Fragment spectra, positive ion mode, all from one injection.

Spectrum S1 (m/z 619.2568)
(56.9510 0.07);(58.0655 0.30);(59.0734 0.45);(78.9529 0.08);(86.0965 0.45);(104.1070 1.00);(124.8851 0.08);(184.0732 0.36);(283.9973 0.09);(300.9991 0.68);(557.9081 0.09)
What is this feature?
Fragments with one fitting formula: 104.1070 C5H14NO+, 86.0965 C5H12N+, 58.0655 C3H8N+. No confident formula. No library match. RT 6.0 min.

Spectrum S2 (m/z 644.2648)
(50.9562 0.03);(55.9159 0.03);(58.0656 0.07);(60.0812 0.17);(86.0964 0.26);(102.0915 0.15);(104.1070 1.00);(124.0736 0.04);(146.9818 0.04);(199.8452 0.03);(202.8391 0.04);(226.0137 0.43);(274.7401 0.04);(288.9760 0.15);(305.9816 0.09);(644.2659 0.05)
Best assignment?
Fragments with one fitting formula: 104.1070 C5H14NO+, 102.0915 C5H12NO+, 86.0964 C5H12N+, 60.0812 C3H10N+, 58.0656 C3H8N+. No confident formula. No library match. RT 6.4 min.

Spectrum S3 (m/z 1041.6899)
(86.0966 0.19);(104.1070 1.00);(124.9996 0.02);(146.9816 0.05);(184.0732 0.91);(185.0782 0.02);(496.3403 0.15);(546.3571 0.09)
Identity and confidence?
Fragments with one fitting formula: 104.1070 C5H14NO+, 86.0966 C5H12N+. No confident formula. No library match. RT 6.3 min.

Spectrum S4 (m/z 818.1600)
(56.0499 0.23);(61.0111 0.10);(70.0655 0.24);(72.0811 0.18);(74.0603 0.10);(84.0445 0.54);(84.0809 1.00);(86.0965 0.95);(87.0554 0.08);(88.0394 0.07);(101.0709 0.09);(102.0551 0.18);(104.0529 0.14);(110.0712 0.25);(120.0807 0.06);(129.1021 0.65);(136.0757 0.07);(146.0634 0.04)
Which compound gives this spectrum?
Fragments with one fitting formula: 136.0757 C8H10NO+, 129.1021 C6H13N2O+, 120.0807 C8H10N+, 110.0712 C5H8N3+, 102.0551 C4H8NO2+, 101.0709 C4H9N2O+, 88.0394 C3H6NO2+, 87.0554 C3H7N2O+, 86.0965 C5H12N+, 84.0809 C5H10N+, 84.0445 C4H6NO+, 74.0603 C3H8NO+, 72.0811 C4H10N+, 70.0655 C4H8N+, 56.0499 C3H6N+. No confident formula. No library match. RT 4.4 min.

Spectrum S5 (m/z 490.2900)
(57.0339 0.05) "C3H5O+";(57.0704 0.06) "C4H9+";(70.9527 0.04);(85.1013 0.04) "C6H13+";(86.0966 0.37) "C5H12N+";(95.0855 0.06) "C7H11+";(104.1070 0.07) "C5H14NO+";(146.9818 1.00) "C2H5NaO4P+";(184.0739 0.05);(285.2418 0.40) "C17H33O3+";(431.2167 0.46) "C19H37NaO7P+ (loss of C3H9N)";(490.2896 0.18) "precursor"
Annotation?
A weak lead: LPC 14:0, C22H46NO7P, [M+Na]+. Confidence 0.67. RT 5.5 min.

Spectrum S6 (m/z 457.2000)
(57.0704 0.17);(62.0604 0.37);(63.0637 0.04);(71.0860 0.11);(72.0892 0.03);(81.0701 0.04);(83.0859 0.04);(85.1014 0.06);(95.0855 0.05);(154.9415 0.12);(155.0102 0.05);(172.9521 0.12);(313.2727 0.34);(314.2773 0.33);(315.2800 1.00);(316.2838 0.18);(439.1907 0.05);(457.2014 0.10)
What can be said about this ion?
Fragments with one fitting formula: 95.0855 C7H11+, 85.1014 C6H13+, 71.0860 C5H11+, 62.0604 C2H8NO+, 57.0704 C4H9+. No confident formula. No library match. RT 6.2 min.

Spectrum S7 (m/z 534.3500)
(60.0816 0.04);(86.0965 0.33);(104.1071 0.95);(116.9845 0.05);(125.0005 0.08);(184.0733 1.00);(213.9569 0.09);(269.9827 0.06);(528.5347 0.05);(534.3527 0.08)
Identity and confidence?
Fragments with one fitting formula: 104.1071 C5H14NO+, 86.0965 C5H12N+. No confident formula. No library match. RT 6.3 min.

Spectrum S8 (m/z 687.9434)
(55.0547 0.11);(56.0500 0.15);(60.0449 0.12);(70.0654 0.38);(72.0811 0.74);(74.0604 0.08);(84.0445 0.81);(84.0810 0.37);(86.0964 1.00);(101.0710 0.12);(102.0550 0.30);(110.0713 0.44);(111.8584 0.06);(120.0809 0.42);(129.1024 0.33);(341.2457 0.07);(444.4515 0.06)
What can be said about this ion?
Fragments with one fitting formula: 129.1024 C6H13N2O+, 120.0809 C8H10N+, 110.0713 C5H8N3+, 102.0550 C4H8NO2+, 101.0710 C4H9N2O+, 86.0964 C5H12N+, 84.0810 C5H10N+, 84.0445 C4H6NO+, 74.0604 C3H8NO+, 72.0811 C4H10N+, 70.0654 C4H8N+, 60.0449 C2H6NO+, 56.0500 C3H6N+, 55.0547 C4H7+. No confident formula. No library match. RT 4.0 min.

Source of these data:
Organism: Mus musculus
Instrument: Q Exactive
Study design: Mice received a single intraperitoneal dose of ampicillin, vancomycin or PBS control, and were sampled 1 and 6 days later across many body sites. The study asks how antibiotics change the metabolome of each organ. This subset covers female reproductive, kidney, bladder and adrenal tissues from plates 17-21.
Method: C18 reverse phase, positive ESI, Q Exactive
Sex: female
Material: vagina
Extract: methanol-water (1:1)
Project: ABX 3D Mouse Plates 17-21
